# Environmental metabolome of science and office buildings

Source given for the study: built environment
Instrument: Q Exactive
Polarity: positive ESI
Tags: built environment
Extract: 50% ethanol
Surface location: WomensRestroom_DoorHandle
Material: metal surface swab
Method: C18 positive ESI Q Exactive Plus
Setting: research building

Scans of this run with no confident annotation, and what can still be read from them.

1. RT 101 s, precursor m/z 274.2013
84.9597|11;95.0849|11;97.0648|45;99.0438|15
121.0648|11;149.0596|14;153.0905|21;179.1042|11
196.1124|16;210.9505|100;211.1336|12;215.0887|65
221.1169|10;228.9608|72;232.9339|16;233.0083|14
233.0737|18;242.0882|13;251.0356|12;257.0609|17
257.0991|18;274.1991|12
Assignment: The ion is C14H28NO4+. This scan alone may not settle the call. Much of the strong signal is not assigned to this ion.

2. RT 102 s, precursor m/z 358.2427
59.0494|4 "C3H7O+";87.0440|91 "C4H7O2+";89.0597|67 "C4H9O2+";103.0390|100 "C4H7O3+"
103.0754|4 "C5H11O2+";107.0703|4 "C4H11O3+";131.0703|13 "C6H11O3+";133.0859|48
147.0651|20 "C6H11O4+";163.0968|6 "C7H15O4+ loss of C8H21NO4";175.0965|41 "C8H15O4+ loss of C7H21NO4";177.1124|11
191.0914|12 "C8H15O5+ loss of C7H21NO3";207.1225|6;235.1182|10;263.1490|22 "C12H23O6+ loss of C3H13NO2"
283.1749|7 "C12H27O7+ loss of C3H9NO";297.1547|3;323.1711|8;327.2007|3
341.1799|25;358.2434|8 "C15H36NO8+ precursor"
Assignment: Tentative composition C15H36NO8+.

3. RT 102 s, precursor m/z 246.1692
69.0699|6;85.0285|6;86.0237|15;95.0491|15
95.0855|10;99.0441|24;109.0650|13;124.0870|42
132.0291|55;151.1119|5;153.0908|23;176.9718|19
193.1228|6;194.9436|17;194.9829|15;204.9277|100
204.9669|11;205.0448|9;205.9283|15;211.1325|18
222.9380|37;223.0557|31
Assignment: The ion is C12H24NO4+.

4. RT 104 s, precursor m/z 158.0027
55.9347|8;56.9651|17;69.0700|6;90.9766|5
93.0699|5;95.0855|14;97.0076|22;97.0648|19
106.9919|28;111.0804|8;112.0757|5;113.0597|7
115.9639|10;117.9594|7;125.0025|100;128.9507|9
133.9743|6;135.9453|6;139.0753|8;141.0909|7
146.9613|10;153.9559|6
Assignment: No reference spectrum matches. No formula scored well.

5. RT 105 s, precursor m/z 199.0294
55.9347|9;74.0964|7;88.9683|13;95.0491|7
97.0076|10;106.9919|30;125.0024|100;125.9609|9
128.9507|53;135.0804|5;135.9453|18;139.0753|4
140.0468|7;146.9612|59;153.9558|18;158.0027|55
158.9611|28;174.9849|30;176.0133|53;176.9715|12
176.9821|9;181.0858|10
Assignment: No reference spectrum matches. No formula scored well.

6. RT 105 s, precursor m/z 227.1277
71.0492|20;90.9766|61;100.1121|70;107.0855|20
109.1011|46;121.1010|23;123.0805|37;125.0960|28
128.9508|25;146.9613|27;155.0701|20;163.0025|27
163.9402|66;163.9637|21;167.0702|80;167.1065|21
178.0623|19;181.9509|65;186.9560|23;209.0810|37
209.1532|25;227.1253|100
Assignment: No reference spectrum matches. No formula scored well. Neutral losses: C2H4O2 to 167.1065. Small ions: 167.0702 C9H11O3+, 155.0701 C8H11O3+, 125.0960 C8H13O+, 123.0805 C8H11O+, 121.1010 C9H13+, 109.1011 C8H13+, 107.0855 C8H11+, 71.0492 C4H7O+.

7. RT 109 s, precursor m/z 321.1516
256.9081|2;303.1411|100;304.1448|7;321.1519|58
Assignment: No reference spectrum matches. Tentative formulas, best first: C12H26NaO8+ 0.28; C18H25O3S+ 0.19. Neutral losses: H2O to 303.1411.

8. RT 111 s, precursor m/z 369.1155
73.0285|4 "C3H5O2+";81.0031|3;86.0599|18;87.0440|32 "C4H7O2+"
89.0598|34 "C4H9O2+";91.8977|3;126.1041|3;127.8754|3
130.0501|3;131.0700|4 "C6H11O3+";133.0858|14;140.0684|4
177.1122|4;185.0808|3 "C9H13O4+ loss of C6H9NaO5";318.8956|5;324.2028|5
325.2055|39;326.2088|6;328.8798|3;332.0466|3
351.1611|5;369.1154|100 "C15H22NaO9+ precursor"
Assignment: Tentative composition C15H22NaO9+. This scan alone may not settle the call.
Chance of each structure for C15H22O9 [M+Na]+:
  aucubin, OCC1=CC(O)C2C=COC(OC3OC(CO)C(O)C(O)C3O)C12 (0.22)
  not listed (0.78)

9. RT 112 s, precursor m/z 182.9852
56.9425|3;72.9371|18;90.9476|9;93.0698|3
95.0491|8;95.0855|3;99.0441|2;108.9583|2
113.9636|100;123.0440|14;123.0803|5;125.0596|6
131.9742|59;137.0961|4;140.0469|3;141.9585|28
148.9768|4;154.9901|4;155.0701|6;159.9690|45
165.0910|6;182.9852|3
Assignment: Likely inorganic or metal-containing ion.

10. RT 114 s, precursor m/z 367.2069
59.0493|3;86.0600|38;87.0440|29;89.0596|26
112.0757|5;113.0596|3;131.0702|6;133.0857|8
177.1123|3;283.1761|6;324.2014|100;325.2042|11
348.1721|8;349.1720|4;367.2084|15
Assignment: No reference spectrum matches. Tentative formulas, best first: C15H31N2O8+ 0.27. Neutral losses: HNCO to 324.2014. Small ions: 131.0702 C6H11O3+, 89.0596 C4H9O2+, 87.0440 C4H7O2+, 86.0600 C4H8NO+. Possible markers: 89.0596 (polyethylene glycol unit).

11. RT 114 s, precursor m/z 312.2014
73.0284|34 "C3H5O2+";84.9596|8;87.0438|11 "C4H7O2+";89.0596|52 "C4H9O2+"
91.0542|18 "C7H7+";101.0597|12 "C5H9O2+";103.0390|8 "C4H7O3+";133.0858|50
149.0232|7;177.1116|7;192.9107|14;210.9210|10
211.0745|12;212.0786|5;220.9061|7;238.9162|7
239.1487|100 "C10H23O6+ loss of C3H7NO";248.9005|31;266.9109|33;267.1435|39 "C11H23O7+ loss of C2H7N"
288.9282|13;312.2014|80 "C13H30NO7+ precursor"
Assignment: Likely formula C13H26O7 ([M+NH4]+, ion C13H30NO7+). This scan alone may not settle the call.

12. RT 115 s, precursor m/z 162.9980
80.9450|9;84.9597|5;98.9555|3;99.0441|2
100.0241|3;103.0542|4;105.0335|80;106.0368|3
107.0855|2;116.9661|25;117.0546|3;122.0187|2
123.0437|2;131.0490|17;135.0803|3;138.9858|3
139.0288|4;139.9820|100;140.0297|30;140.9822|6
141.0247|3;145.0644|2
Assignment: Likely inorganic or metal-containing ion. This scan alone may not settle the call.

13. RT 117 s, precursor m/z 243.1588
71.0491|43 "C4H7O+ loss of C9H16O3";81.0698|45 "C6H9+ loss of C7H14O4";85.0645|50 "C5H9O+ loss of C8H14O3";95.0491|67 "C6H7O+ loss of C7H16O3"
95.0854|67 "C7H11+ loss of C6H12O4";97.0647|32 "C6H9O+ loss of C7H14O3";99.0441|49 "C5H7O2+ loss of C8H16O2";99.0803|37 "C6H11O+ loss of C7H12O3"
107.0854|41 "C8H11+ loss of C5H12O4";109.0646|50 "C7H9O+ loss of C6H14O3";109.1010|46 "C8H13+ loss of C5H10O4";113.0594|94 "C6H9O2+ loss of C7H14O2"
123.0803|68 "C8H11O+ loss of C5H12O3";127.0751|36 "C7H11O2+ loss of C6H12O2";139.9820|44;149.0960|44 "C10H13O+ loss of C3H10O3"
160.9635|54;165.0911|33 "C10H13O2+ loss of C3H10O2";178.9741|100;207.1016|46
207.1376|94 "C13H19O2+ loss of 2 H2O";225.9960|63
Assignment: Likely formula C13H22O4 ([M+H]+, ion C13H23O4+).

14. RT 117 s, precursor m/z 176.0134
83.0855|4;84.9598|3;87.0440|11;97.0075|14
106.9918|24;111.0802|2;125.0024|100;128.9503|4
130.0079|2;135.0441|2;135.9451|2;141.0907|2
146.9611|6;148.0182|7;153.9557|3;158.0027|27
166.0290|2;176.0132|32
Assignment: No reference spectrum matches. No formula scored well. Neutral losses: H2O to 158.0027.

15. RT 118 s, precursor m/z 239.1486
59.0494|3;81.0697|2;89.0596|100 "C4H9O2+ loss of C6H14O4";95.0489|3
95.0855|3;105.0334|10 "C7H5O+ loss of C3H18O5";107.0703|3;133.0858|44
151.0964|4;163.0753|6;177.1123|5;195.0492|2
195.1225|7 "C8H19O5+ loss of C2H4O";198.0003|2;216.0114|3;221.1167|4
239.1487|12 "C10H23O6+ precursor"
Assignment: Likely pentaethylene glycol, OCCOCCOCCOCCOCCO or a close isomer (C10H22O6, [M+H]+). Class: Organooxygen compounds.
Chance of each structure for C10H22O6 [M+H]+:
  pentaethylene glycol, OCCOCCOCCOCCOCCO (0.39)
  not listed (0.61)

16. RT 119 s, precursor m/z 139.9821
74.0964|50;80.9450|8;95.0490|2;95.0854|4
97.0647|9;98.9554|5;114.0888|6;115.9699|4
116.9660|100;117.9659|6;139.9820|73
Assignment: Likely inorganic or metal-containing ion. This scan alone may not settle the call.

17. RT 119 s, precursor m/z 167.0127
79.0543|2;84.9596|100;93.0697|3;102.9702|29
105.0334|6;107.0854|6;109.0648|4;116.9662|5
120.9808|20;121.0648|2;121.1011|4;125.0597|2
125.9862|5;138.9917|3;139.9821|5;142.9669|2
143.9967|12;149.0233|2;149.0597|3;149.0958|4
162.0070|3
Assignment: Likely inorganic or metal-containing ion.

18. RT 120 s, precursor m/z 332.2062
87.0440|13 "C4H7O2+";88.0475|5;105.0334|6 "C7H5O+";113.0600|3
137.0596|23 "C8H9O2+ loss of C8H21NO4";149.0596|100 "C9H9O2+ loss of C7H21NO4";150.0627|5;167.0702|23 "C9H11O3+ loss of C7H19NO3"
175.0966|3;176.1000|2;248.9006|2;288.0988|3
308.9001|4
Assignment: Likely formula C16H26O6 ([M+NH4]+, ion C16H30NO6+). This scan alone may not settle the call.

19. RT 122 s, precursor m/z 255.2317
57.0701|90 "C4H9+ loss of C12H22O2";69.0699|65 "C5H9+ loss of C11H22O2";71.0855|60 "C5H11+ loss of C11H20O2";81.0698|82 "C6H9+ loss of C10H22O2"
83.0854|79 "C6H11+ loss of C10H20O2";89.0595|51;93.0699|45 "C7H9+ loss of C9H22O2";95.0854|63 "C7H11+ loss of C9H20O2"
97.0647|48 "C6H9O+ loss of C10H22O";97.1010|55 "C7H13+ loss of C9H18O2";107.0855|42 "C8H11+ loss of C8H20O2";109.1010|53 "C8H13+ loss of C8H18O2"
121.1005|56 "C9H13+ loss of C7H18O2";135.1164|67 "C10H15+ loss of C6H16O2";167.0698|47;211.0542|100
213.9225|43;219.1013|41;219.2099|44 "C16H27+ loss of 2 H2O";232.9338|41
237.1113|48;239.1490|59
Assignment: The ion is C16H31O2+.

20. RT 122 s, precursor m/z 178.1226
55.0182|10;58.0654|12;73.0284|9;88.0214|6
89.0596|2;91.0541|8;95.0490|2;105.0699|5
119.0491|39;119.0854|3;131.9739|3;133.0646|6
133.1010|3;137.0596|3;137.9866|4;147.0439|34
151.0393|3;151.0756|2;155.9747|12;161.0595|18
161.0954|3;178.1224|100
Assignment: The ion is C11H16NO+.

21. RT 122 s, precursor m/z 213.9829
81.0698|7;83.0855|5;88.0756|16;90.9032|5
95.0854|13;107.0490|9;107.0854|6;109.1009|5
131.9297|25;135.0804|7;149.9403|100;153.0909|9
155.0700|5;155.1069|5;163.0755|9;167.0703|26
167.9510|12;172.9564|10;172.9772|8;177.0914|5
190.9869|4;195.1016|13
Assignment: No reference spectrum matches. No formula scored well.

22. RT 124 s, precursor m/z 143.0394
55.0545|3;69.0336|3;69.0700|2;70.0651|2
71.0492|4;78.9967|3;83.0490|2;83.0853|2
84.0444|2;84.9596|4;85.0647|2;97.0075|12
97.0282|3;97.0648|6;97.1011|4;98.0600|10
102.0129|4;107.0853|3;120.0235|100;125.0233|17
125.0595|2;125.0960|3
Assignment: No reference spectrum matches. No formula scored well. Small ions: 98.0600 C5H8NO+, 97.0648 C6H9O+.
